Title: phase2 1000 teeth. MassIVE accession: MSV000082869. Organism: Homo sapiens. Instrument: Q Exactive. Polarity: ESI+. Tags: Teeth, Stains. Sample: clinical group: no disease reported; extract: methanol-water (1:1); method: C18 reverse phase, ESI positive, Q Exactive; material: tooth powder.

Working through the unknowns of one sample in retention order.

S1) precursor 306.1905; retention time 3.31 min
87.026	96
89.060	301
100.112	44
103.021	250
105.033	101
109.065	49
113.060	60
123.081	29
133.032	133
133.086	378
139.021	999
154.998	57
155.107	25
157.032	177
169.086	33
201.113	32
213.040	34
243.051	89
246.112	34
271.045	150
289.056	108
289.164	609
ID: Best ion formula, uncertain: C14H28NO6+. This scan alone may not settle the call. Some main peaks are unassigned, so the spectrum may be mixed.

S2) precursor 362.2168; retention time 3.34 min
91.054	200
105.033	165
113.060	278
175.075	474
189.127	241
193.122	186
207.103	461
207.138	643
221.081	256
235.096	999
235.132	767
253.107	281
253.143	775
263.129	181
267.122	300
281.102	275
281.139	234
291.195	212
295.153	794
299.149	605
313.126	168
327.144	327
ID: Best ion formula, uncertain: C17H32NO7+. Confidence 0.59.
Peak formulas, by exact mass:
- 91.054 C7H7+
- 105.033 C7H5O+
- 113.060 C6H9O2+
- 175.075 C11H11O2+ (loss of C6H21NO5)
- 189.127 C13H17O+ (loss of C4H15NO6)
- 193.122 C12H17O2+ (loss of C5H15NO5)
- 235.132 C14H19O3+ (loss of C3H13NO4)
- 253.143 C14H21O4+ (loss of C3H11NO3)
- 263.129 C15H19O4+ (loss of C2H13NO3)
- 267.122 C14H19O5+ (loss of C3H13NO2)
- 281.139 C15H21O5+ (loss of C2H11NO2)
- 295.153 C16H23O5+ (loss of CH9NO2)
- 299.149 C15H23O6+ (loss of C2H9NO)

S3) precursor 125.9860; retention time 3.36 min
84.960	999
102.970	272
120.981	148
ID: Probably not a sample metabolite as such: calcium adduct ion, CaC3H4NO2+. Confidence 0.65.

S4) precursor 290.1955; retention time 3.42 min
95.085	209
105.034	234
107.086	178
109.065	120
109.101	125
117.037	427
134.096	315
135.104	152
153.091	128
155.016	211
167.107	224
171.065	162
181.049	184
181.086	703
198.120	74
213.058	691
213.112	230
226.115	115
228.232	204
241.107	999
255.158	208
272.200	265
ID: Composition C14H28NO5+; not identified further. This scan alone may not settle the call. Some main peaks are unassigned, so the spectrum may be mixed.

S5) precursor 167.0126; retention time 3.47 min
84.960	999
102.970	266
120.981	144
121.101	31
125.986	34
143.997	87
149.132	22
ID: Reads as inorganic or metal-containing ion. Confidence 0.80.

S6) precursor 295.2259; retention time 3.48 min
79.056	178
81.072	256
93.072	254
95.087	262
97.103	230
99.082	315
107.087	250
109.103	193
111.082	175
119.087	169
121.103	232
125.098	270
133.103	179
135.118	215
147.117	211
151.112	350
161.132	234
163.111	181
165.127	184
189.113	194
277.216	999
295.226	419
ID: Composition C18H31O3+; not identified further. This scan alone may not settle the call. Some main peaks are unassigned, so the spectrum may be mixed.

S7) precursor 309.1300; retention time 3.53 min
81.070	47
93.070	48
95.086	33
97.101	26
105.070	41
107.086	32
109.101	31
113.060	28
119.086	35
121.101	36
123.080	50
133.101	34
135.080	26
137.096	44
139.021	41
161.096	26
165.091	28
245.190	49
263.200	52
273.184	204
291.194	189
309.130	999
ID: Best ion formula, uncertain: C14H22NaO6+. This ion alone may not settle the call. Confidence 0.73.
Peak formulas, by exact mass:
- 81.070 C6H9+
- 93.070 C7H9+
- 95.086 C7H11+
- 97.101 C7H13+
- 105.070 C8H9+
- 107.086 C8H11+
- 109.101 C8H13+
- 113.060 C6H9O2+ (loss of C8H13NaO4)
- 119.086 C9H11+ (loss of C5H11NaO6)
- 121.101 C9H13+ (loss of C5H9NaO6)
- 123.080 C8H11O+ (loss of C6H11NaO5)
- 133.101 C10H13+ (loss of C4H9NaO6)
- 135.080 C9H11O+ (loss of C5H11NaO5)
- 137.096 C9H13O+ (loss of C5H9NaO5)
- 161.096 C11H13O+ (loss of C3H9NaO5)
- 165.091 C10H13O2+ (loss of C4H9NaO4)
- 309.130 C14H22NaO6+ (precursor)

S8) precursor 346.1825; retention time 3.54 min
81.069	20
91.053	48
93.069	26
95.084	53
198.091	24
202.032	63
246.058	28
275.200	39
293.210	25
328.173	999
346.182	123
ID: Best ion formula, uncertain: C20H28NO2S+. Confidence 0.79.
Peak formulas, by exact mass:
- 202.032 C11H8NOS+ (loss of C9H20O)
- 328.173 C20H26NOS+ (loss of H2O)
- 346.182 C20H28NO2S+ (precursor)

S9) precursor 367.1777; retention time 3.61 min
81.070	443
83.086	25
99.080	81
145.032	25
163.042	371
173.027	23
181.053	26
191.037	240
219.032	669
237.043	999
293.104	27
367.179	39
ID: Candidate ion formulas, none certain: C16H31O7S+ 0.38; C20H23N4O3+ 0.12. Fragments with one fitting formula: 99.080 C6H11O+, 81.070 C6H9+.

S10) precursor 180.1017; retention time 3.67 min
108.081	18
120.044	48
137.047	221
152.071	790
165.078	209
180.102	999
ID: [M+H]+ of C10H13NO2; best candidate, uncertain: ethyl 4-(methylamino)benzoate, CCOC(=O)c1ccc(NC)cc1. Likely class: Benzene and substituted derivatives. Confidence 0.54.
Structure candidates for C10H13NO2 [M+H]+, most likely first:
- ethyl 4-(methylamino)benzoate, CCOC(=O)c1ccc(NC)cc1, p=0.54
- other, p=0.46
Peak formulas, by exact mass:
- 120.044 C7H6NO+ (loss of C3H8O)
- 137.047 C7H7NO2+•
- 152.071 C8H10NO2+ (loss of C2H4)
- 165.078 C9H11NO2+•
- 180.102 C10H14NO2+ (precursor)

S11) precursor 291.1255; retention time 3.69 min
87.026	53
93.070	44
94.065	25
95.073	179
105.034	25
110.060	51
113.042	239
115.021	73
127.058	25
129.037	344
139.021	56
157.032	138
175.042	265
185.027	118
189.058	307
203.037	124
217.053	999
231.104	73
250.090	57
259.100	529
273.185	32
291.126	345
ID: Best ion formula, uncertain: C13H23O5S+. Confidence 0.66.
Peak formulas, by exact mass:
- 87.026 C4H7S+
- 93.070 C7H9+ (loss of C6H14O5S)
- 113.042 C6H9S+ (loss of C7H14O5)
- 115.021 C5H7OS+ (loss of C8H16O4)
- 129.037 C6H9OS+ (loss of C7H14O4)
- 139.021 C7H7OS+ (loss of C6H16O4)
- 157.032 C7H9O2S+ (loss of C6H14O3)
- 175.042 C7H11O3S+ (loss of C6H12O2)
- 189.058 C8H13O3S+ (loss of C5H10O2)
- 203.037 C8H11O4S+ (loss of C5H12O)
- 217.053 C9H13O4S+ (loss of C4H10O)
- 231.104 C11H19O3S+ (loss of C2H4O2)
- 259.100 C12H19O4S+ (loss of CH4O)
- 291.126 C13H23O5S+ (precursor)

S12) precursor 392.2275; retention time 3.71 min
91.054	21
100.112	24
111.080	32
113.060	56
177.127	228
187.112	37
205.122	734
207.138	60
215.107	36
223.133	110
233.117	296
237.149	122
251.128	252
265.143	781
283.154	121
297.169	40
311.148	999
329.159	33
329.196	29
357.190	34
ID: Best ion formula, uncertain: C18H34NO8+. Confidence 0.61.
Peak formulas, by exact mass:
- 113.060 C6H9O2+
- 177.127 C12H17O+
- 205.122 C13H17O2+ (loss of C5H17NO6)
- 207.138 C13H19O2+ (loss of C5H15NO6)
- 265.143 C15H21O4+ (loss of C3H13NO4)
- 283.154 C15H23O5+ (loss of C3H11NO3)
- 311.148 C16H23O6+ (loss of C2H11NO2)

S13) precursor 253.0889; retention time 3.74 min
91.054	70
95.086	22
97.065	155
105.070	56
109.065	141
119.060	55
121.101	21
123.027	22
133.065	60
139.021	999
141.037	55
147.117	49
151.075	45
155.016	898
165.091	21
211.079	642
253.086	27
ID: Likely formula C13H16O3S ([M+H]+, ion C13H17O3S+). Likely class: Benzene and substituted derivatives. Confidence 0.81.
Peak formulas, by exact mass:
- 91.054 C7H7+ (loss of C6H10O3S)
- 97.065 C6H9O+ (loss of C7H8O2S)
- 105.070 C8H9+ (loss of C5H8O3S)
- 109.065 C7H9O+ (loss of C6H8O2S)
- 133.065 C9H9O+ (loss of C4H8O2S)
- 139.021 C7H7OS+ (loss of C6H10O2)
- 141.037 C7H9OS+ (loss of C6H8O2)
- 147.117 C11H15+ (loss of C2H2O3S)
- 151.075 C9H11O2+ (loss of C4H6OS)
- 155.016 C7H7O2S+ (loss of C6H10O)
- 211.079 C11H15O2S+ (loss of C2H2O)
- 253.086 C13H17O3S+ (precursor)

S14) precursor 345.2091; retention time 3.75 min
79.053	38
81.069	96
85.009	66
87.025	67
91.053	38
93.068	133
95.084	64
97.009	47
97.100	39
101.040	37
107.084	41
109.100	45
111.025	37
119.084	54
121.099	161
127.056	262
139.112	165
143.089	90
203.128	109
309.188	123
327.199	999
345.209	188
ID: Candidate ion formulas, none certain: C18H33O4S+ 0.23. Neutral losses: H2O to 327.199, 2 H2O to 309.188. Fragments with one fitting formula: 139.112 C9H15O+.

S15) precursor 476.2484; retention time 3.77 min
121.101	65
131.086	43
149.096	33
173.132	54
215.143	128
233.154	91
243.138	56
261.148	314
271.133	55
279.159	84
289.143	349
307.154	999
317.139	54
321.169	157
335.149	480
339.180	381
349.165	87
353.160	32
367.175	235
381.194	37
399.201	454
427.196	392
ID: Fragments with one fitting formula: 173.132 C13H17+, 121.101 C9H13+.

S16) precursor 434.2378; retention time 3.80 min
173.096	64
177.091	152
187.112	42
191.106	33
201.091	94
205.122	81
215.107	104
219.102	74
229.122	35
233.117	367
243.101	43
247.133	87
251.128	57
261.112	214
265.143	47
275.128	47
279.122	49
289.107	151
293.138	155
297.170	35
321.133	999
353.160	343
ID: Likely formula C20H32O9 ([M+NH4]+, ion C20H36NO9+). This scan alone may not settle the call. Confidence 0.87.
Peak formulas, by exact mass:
- 173.096 C12H13O+
- 177.091 C11H13O2+
- 187.112 C13H15O+
- 201.091 C13H13O2+
- 205.122 C13H17O2+
- 215.107 C14H15O2+
- 219.102 C13H15O3+
- 233.117 C14H17O3+
- 321.133 C17H21O6+ (loss of C3H15NO3)
- 353.160 C18H25O7+ (loss of C2H11NO2)

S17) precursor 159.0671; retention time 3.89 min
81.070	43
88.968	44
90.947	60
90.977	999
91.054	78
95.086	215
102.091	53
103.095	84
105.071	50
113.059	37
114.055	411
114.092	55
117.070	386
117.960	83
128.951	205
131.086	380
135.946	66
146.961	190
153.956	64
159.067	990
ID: Fragments with one fitting formula: 117.070 C9H9+, 105.071 C8H9+, 95.086 C7H11+, 91.054 C7H7+.

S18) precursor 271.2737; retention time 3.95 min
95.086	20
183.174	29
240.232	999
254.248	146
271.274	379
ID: [M+H]+ of C16H34N2O; a weak lead is N-[3-(methylamino)propyl]dodecanamide, CCCCCCCCCCCC(=O)NCCCNC or something close to it. Confidence 0.67.
Structure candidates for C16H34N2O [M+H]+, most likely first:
- N-[3-(methylamino)propyl]dodecanamide, CCCCCCCCCCCC(=O)NCCCNC, p=0.67
- other, p=0.33
Peak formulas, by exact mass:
- 240.232 C15H30NO+ (loss of CH5N)
- 254.248 C16H32NO+ (loss of NH3)
- 271.274 C16H35N2O+ (precursor)

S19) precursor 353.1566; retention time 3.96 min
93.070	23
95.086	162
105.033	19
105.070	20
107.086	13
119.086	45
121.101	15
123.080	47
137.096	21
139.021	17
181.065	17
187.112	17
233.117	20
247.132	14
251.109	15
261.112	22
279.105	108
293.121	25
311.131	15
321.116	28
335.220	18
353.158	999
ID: Best ion formula, uncertain: C16H26NaO7+. This ion alone may not settle the call. Confidence 0.85.
Peak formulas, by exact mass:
- 93.070 C7H9+
- 95.086 C7H11+
- 105.033 C7H5O+
- 105.070 C8H9+
- 107.086 C8H11+
- 119.086 C9H11+
- 121.101 C9H13+
- 123.080 C8H11O+
- 137.096 C9H13O+
- 181.065 C13H9O+ (loss of C3H17NaO6)
- 187.112 C13H15O+ (loss of C3H11NaO6)
- 233.117 C14H17O3+ (loss of C2H9NaO4)
- 247.132 C15H19O3+ (loss of CH7NaO4)
- 261.112 C15H17O4+ (loss of CH9NaO3)
- 353.158 C16H26NaO7+ (precursor)

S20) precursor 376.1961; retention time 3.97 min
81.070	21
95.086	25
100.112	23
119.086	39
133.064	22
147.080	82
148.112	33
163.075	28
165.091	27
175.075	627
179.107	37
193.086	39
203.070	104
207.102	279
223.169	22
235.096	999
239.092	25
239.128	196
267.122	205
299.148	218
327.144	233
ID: Best ion formula, uncertain: C17H30NO8+. Confidence 0.65.
Peak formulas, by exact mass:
- 147.080 C10H11O+
- 175.075 C11H11O2+
- 203.070 C12H11O3+ (loss of C5H19NO5)
- 239.128 C13H19O4+ (loss of C4H11NO4)
- 267.122 C14H19O5+ (loss of C3H11NO3)
- 299.148 C15H23O6+ (loss of C2H7NO2)
- 327.144 C16H23O7+ (loss of CH7NO)

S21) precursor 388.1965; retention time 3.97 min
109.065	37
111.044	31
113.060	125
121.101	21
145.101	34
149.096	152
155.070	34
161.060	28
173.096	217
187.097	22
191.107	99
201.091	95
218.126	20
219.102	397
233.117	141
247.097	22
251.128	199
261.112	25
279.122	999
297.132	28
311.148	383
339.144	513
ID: Best ion formula, uncertain: C18H30NO8+. Confidence 0.58.
Peak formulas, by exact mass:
- 113.060 C6H9O2+
- 149.096 C10H13O+
- 173.096 C12H13O+
- 191.107 C12H15O2+ (loss of C6H15NO6)
- 201.091 C13H13O2+ (loss of C5H17NO6)
- 251.128 C14H19O4+ (loss of C4H11NO4)
- 279.122 C15H19O5+ (loss of C3H11NO3)
- 311.148 C16H23O6+ (loss of C2H7NO2)
- 339.144 C17H23O7+ (loss of CH7NO)

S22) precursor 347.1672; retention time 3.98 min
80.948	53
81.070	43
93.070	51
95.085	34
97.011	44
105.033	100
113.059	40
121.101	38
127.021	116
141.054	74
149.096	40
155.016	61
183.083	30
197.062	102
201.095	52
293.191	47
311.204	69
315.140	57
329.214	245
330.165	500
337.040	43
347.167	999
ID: Best ion formula, uncertain: C20H27O3S+. Confidence 0.53.
Structure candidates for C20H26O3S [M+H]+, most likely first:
- Cc1cc(O)c(C(C)C)cc1S(=O)c1cc(C(C)C)c(O)cc1C (in silico), p=0.12
- other, p=0.88
Peak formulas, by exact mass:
- 81.070 C6H9+
- 93.070 C7H9+
- 95.085 C7H11+
- 97.011 C5H5S+
- 105.033 C7H5O+
- 113.059 C6H9O2+
- 121.101 C9H13+
- 127.021 C6H7OS+
- 141.054 C7H9O3+
- 149.096 C10H13O+ (loss of C10H14O2S)
- 155.016 C7H7O2S+ (loss of C13H20O)
- 197.062 C10H13O2S+ (loss of C10H14O)
- 201.095 C10H17O2S+ (loss of C10H10O)
- 315.140 C19H23O2S+ (loss of CH4O)
- 330.165 C20H26O2S+•
- 347.167 C20H27O3S+ (precursor)
